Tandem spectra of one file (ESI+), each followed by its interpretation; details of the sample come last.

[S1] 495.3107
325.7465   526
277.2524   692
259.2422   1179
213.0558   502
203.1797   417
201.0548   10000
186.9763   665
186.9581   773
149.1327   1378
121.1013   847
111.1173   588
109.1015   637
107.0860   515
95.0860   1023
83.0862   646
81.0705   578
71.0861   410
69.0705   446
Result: By mass alone: 149.1327 C11H17+, 121.1013 C9H13+, 111.1173 C8H15+, 109.1015 C8H13+, 107.0860 C8H11+, 95.0860 C7H11+, 83.0862 C6H11+, 81.0705 C6H9+. No formula scored well. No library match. RT 515 s.

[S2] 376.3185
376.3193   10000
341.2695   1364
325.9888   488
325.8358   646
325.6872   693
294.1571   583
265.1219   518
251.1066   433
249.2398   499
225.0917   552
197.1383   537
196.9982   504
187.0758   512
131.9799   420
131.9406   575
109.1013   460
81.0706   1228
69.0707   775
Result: Composition C22H43NNaO2+; not identified further. This ion alone may not settle the call. RT 515 s.

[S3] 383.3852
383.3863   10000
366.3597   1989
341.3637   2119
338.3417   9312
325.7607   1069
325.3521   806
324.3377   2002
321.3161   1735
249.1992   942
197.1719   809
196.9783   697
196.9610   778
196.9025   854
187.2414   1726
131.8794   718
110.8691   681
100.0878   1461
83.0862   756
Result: Precursor loses NH3 to 366.3597. By mass alone: 100.0878 C4H10N3+, 83.0862 C6H11+. No formula scored well. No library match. RT 516 s.

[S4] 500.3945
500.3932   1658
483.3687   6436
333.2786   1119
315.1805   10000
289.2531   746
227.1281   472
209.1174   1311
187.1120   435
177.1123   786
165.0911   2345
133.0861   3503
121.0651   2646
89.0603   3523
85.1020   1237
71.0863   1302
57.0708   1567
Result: Composition C28H54NO6+; not identified further. RT 517 s.

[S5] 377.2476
377.2479   10000 <precursor>
359.2363   448
297.1850   493
295.1682   458
293.1541   365 <C20H21O2+ (C6H12 lost)>
265.1226   1132 <C18H17O2+ (C8H16 lost)>
251.1070   724 <C17H15O2+ (C9H18 lost)>
239.1069   598 <C16H15O2+ (C10H18 lost)>
227.1064   310
225.0912   913 <C15H13O2+ (C11H20 lost)>
191.1799   293 <C14H23+ (C12H10O2 lost)>
187.0755   1132 <C12H11O2+ (C14H22 lost)>
147.0441   298 <C9H7O2+>
95.0863   640 <C7H11+>
83.0862   567 <C6H11+>
81.0706   1168 <C6H9+>
69.0708   496 <C5H9+>
57.0707   282 <C4H9+>
Result: Tentative composition C26H33O2+. RT 519 s.
Possible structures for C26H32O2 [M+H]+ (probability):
- CC(C)=CCCC(C)=CCCC(C)=CCC1=C(C)C(=O)c2ccccc2C1=O 0.38
- CC(C)=CCCC(C)=CCCC1(C)C=Cc2c(C)c(O)c3ccccc3c2O1 0.08
- none of these 0.54

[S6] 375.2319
375.2325   10000 <precursor>
357.2235   1174 <C26H29O+ (H2O lost)>
319.1684   1489
293.1544   2708 <C20H21O2+ (C6H10 lost)>
291.1381   868
265.1228   1852 <C18H17O2+ (C8H14 lost)>
263.1071   1584 <C18H15O2+ (C8H16 lost)>
251.1072   1294 <C17H15O2+ (C9H16 lost)>
239.1063   638
225.0918   1361 <C15H13O2+ (C11H18 lost)>
201.1642   912 <C15H21+ (C11H10O2 lost)>
189.1640   708 <C14H21+ (C12H10O2 lost)>
187.0754   1854 <C12H11O2+ (C14H20 lost)>
147.0441   695 <C9H7O2+>
109.1016   1548 <C8H13+>
95.0861   757 <C7H11+>
81.0706   1770 <C6H9+>
69.0707   1666 <C5H9+>
Result: Tentative composition C26H31O2+. RT 519 s.

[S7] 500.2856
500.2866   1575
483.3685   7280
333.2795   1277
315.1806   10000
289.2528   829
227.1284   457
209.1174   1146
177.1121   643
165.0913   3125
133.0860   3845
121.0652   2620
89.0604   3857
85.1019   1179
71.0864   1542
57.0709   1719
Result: By mass alone: 121.0652 C8H9O+, 89.0604 C4H9O2+, 85.1019 C6H13+. Often a marker: 89.0604 (polyethylene glycol unit); isomers are possible. No formula scored well. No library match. RT 520 s.

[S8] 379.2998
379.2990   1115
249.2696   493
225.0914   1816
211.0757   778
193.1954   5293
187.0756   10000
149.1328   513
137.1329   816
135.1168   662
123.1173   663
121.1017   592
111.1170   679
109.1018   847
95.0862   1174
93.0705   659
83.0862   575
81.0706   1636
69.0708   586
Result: By mass alone: 149.1328 C11H17+, 137.1329 C10H17+, 123.1173 C9H15+, 121.1017 C9H13+, 111.1170 C8H15+, 109.1018 C8H13+, 95.0862 C7H11+, 93.0705 C7H9+, 83.0862 C6H11+, 81.0706 C6H9+. No formula scored well. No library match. RT 521 s.

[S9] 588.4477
588.4479   8022 <precursor>
571.4211   9409
403.2327   5210
377.3065   1156
333.2794   3735
289.2530   2080 <C20H33O+>
221.1389   735
209.1175   1835 <C12H17O3+>
177.1126   2209
165.0911   2211 <C10H13O2+>
147.0808   967 <C10H11O+>
133.0862   8677
121.0653   2227 <C8H9O+>
89.0603   10000
87.0449   954 <C4H7O2+>
85.1017   2188 <C6H13+>
71.0864   2065 <C5H11+>
57.0708   2815 <C4H9+>
Result: [M+NH4]+ of C32H58O8; a weak lead is CCCCCCCCCCCCc1ccc(OCCOCCOCCOCCOCCOCCOCCO)cc1 or something close to it. RT 521 s.
Possible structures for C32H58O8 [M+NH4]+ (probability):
- CCCCCCCCCCCCc1ccc(OCCOCCOCCOCCOCCOCCOCCO)cc1 0.09
- CCCCCCCCCCC(C)c1ccc(OCCOCCOCCOCCOCCOCCOCCO)cc1 (in silico) 0.03
- none of these 0.88

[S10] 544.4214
544.4211   4270 <precursor>
527.3948   10000
359.2067   7769
333.2786   3003
289.2524   1534
271.1541   508
209.1172   1500 <C12H17O3+>
197.0600   1032 <C13H9O2+>
177.1120   2515
165.0914   4048 <C10H13O2+>
133.0862   6709
121.0652   2463 <C8H9O+>
89.0603   7495
87.0447   483 <C4H7O2+>
85.1018   1790 <C6H13+>
71.0864   2012 <C5H11+>
69.0708   1138 <C5H9+>
57.0708   2074 <C4H9+>
Result: Likely formula C30H54O7 ([M+NH4]+, ion C30H58NO7+). Class: Benzene and substituted derivatives. RT 521 s.

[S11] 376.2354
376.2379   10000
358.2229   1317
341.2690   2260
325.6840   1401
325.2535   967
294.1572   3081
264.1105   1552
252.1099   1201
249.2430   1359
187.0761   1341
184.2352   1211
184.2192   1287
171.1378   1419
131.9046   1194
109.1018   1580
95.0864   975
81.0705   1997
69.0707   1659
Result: Tentative composition C26H31O2+. The selected precursor is its M+1 isotope peak. RT 522 s.

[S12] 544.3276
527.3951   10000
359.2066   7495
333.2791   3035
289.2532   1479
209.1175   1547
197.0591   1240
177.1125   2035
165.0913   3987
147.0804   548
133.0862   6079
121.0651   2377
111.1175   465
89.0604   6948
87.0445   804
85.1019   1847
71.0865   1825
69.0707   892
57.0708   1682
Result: By mass alone: 133.0862 C6H13O3+, 121.0651 C8H9O+, 89.0604 C4H9O2+, 87.0445 C4H7O2+, 85.1019 C6H13+, 69.0707 C5H9+. Often a marker: 133.0862 (polyethylene glycol unit), 89.0604 (polyethylene glycol unit); isomers are possible. No formula scored well. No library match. RT 522 s.

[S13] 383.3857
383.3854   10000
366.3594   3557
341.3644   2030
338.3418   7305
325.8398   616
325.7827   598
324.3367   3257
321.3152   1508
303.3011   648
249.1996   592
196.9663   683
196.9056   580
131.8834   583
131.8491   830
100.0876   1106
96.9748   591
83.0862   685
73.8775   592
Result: Precursor loses NH3 to 366.3594. By mass alone: 100.0876 C4H10N3+, 83.0862 C6H11+. No formula scored well. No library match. RT 523 s.

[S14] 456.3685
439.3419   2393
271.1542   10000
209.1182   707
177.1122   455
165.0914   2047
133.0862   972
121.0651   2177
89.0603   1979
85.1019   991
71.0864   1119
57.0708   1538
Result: Likely formula C26H46O5 ([M+NH4]+, ion C26H50NO5+). RT 524 s.

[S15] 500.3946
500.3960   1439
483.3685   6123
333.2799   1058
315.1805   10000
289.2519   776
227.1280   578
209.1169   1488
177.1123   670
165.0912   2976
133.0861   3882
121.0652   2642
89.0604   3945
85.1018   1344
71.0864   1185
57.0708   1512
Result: Composition C28H54NO6+; not identified further. RT 525 s.

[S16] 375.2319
375.2323   10000 <precursor>
357.2208   825
319.1699   1476 <C22H23O2+ (C4H8 lost)>
307.1691   895
293.1541   3276 <C20H21O2+ (C6H10 lost)>
291.1388   757 <C20H19O2+ (C6H12 lost)>
265.1227   1404 <C18H17O2+ (C8H14 lost)>
263.1071   1656 <C18H15O2+ (C8H16 lost)>
251.1065   1160
225.0913   971 <C15H13O2+ (C11H18 lost)>
201.1646   633 <C15H21+ (C11H10O2 lost)>
189.1644   637 <C14H21+ (C12H10O2 lost)>
187.0755   1226 <C12H11O2+ (C14H20 lost)>
147.0441   767 <C9H7O2+>
109.1017   1765 <C8H13+>
95.0862   848 <C7H11+>
81.0707   1899 <C6H9+>
69.0708   1669 <C5H9+>
Result: Tentative composition C26H31O2+. RT 527 s.

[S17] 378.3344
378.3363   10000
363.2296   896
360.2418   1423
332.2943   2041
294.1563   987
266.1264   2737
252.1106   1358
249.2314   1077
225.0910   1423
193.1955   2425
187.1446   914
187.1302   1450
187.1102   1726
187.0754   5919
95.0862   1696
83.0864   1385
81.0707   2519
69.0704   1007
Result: Precursor loses C2H6O to 332.2943. By mass alone: 95.0862 C7H11+, 83.0864 C6H11+, 81.0707 C6H9+, 69.0704 C5H9+. No formula scored well. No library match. RT 527 s.

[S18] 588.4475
588.4477   8589 <precursor>
571.4218   10000 <C32H59O8+ (NH3 lost)>
443.3246   623
403.2335   4429 <C20H35O8+ (C12H27N lost)>
377.3057   1186
333.2796   4045
289.2524   1693
209.1172   1860
177.1122   2625
165.0913   2551 <C10H13O2+>
147.0809   749 <C10H11O+>
133.0862   7422
121.0651   2074 <C8H9O+>
89.0604   9019
87.0446   560 <C4H7O2+>
85.1019   1620 <C6H13+>
71.0863   1818 <C5H11+>
57.0708   2042 <C4H9+>
Result: [M+NH4]+ of C32H58O8; a weak lead is CCCCCCCCCCCCc1ccc(OCCOCCOCCOCCOCCOCCOCCO)cc1 or something close to it. RT 528 s.
Possible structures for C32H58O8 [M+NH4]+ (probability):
- CCCCCCCCCCCCc1ccc(OCCOCCOCCOCCOCCOCCOCCO)cc1 0.09
- CCCCCCCCCCC(C)c1ccc(OCCOCCOCCOCCOCCOCCOCCO)cc1 (in silico) 0.03
- none of these 0.88

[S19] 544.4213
544.4213   5308 <precursor>
527.3945   10000
442.9928   699
359.2068   8257
333.2789   3176
289.2531   1941 <C20H33O+>
209.1172   1729
197.0597   1593 <C13H9O2+>
177.1122   2681
165.0912   4111 <C10H13O2+>
133.0861   6230
121.0650   2377 <C8H9O+>
89.0604   8086
87.0447   682 <C4H7O2+>
85.1019   1781 <C6H13+>
71.0864   2264 <C5H11+>
69.0708   1327 <C5H9+>
57.0708   2234 <C4H9+>
Result: Likely formula C30H54O7 ([M+NH4]+, ion C30H58NO7+). RT 529 s.

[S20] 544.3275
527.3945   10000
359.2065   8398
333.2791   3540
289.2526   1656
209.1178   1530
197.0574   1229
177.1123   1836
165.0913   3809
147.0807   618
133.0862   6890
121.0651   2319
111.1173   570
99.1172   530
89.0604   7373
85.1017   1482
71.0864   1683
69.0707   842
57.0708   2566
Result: By mass alone: 147.0807 C10H11O+, 133.0862 C6H13O3+, 121.0651 C8H9O+, 111.1173 C8H15+, 99.1172 C7H15+, 89.0604 C4H9O2+, 85.1017 C6H13+. Often a marker: 133.0862 (polyethylene glycol unit), 89.0604 (polyethylene glycol unit); isomers are possible. No formula scored well. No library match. RT 530 s.

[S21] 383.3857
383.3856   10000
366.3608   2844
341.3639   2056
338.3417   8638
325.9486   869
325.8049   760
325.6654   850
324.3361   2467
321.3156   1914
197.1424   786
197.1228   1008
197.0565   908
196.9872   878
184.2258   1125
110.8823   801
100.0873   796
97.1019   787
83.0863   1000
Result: Precursor loses NH3 to 366.3608. By mass alone: 100.0873 C4H10N3+, 97.1019 C7H13+, 83.0863 C6H11+. No formula scored well. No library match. RT 531 s.

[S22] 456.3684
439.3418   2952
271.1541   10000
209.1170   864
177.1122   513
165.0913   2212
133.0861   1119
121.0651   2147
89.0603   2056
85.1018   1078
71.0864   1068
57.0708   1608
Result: Likely formula C26H46O5 ([M+NH4]+, ion C26H50NO5+). RT 532 s.

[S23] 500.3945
500.3955   994 <precursor>
483.3683   6221
333.2790   1180
315.1804   10000
289.2525   854
209.1174   1415 <C12H17O3+>
177.1128   785
165.0912   2502 <C10H13O2+>
133.0861   3438
121.0651   2339 <C8H9O+>
99.1176   508 <C7H15+>
89.0603   3623
85.1018   1270 <C6H13+>
71.0864   1378 <C5H11+>
57.0708   1732 <C4H9+>
Result: Composition C28H54NO6+; not identified further. Class: Benzene and substituted derivatives. RT 533 s.

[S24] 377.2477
377.2476   10000 <precursor>
359.2366   699
293.1536   718
279.1380   510
265.1227   1292 <C18H17O2+ (C8H16 lost)>
251.1067   1616
239.1068   991 <C16H15O2+ (C10H18 lost)>
227.1070   583 <C15H15O2+ (C11H18 lost)>
225.0912   1799 <C15H13O2+ (C11H20 lost)>
199.0760   408 <C13H11O2+ (C13H22 lost)>
191.1802   1063 <C14H23+ (C12H10O2 lost)>
187.0757   1937 <C12H11O2+ (C14H22 lost)>
109.1014   639 <C8H13+>
95.0861   1090 <C7H11+>
83.0862   1035 <C6H11+>
81.0707   554 <C6H9+>
69.0707   817 <C5H9+>
57.0707   594 <C4H9+>
Result: Tentative composition C26H33O2+. RT 533 s.
Possible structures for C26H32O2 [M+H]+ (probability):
- CC(C)=CCCC(C)=CCCC(C)=CCC1=C(C)C(=O)c2ccccc2C1=O 0.38
- CC(C)=CCCC(C)=CCCC1(C)C=Cc2c(C)c(O)c3ccccc3c2O1 0.08
- none of these 0.54

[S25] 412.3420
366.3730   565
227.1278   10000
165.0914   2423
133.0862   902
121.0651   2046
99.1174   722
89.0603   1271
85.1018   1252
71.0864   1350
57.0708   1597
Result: Likely formula C24H42O4 ([M+NH4]+, ion C24H46NO4+). RT 535 s.

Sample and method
Organism or sample type: Halapricum desulfurican
Mass spectrometer: Q Exactive
Strain: HSR12-1
Material: archaeal cells, intact polar lipids
Project: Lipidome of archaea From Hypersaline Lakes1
